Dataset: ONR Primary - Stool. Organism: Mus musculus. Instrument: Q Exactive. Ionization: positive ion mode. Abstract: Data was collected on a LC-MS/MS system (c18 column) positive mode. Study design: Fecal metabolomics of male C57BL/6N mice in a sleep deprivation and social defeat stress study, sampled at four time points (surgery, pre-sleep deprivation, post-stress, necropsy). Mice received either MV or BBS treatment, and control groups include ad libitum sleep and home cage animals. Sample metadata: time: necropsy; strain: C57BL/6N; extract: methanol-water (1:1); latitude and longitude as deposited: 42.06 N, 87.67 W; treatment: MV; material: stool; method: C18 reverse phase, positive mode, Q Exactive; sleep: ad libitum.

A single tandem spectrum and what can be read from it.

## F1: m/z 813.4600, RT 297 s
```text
62.9821=32.9
91.9106=1.7
126.9437=5.3
323.1953=36.7
324.1993=1.9
341.2059=23.6
364.8811=1.2
372.4402=1.1
405.1678=100.0 = C25H25O5+
406.1722=5.9
622.1717=1.0
667.4980=1.2
```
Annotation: Tentative composition C42H69O15+. A better scan would help confirm this.
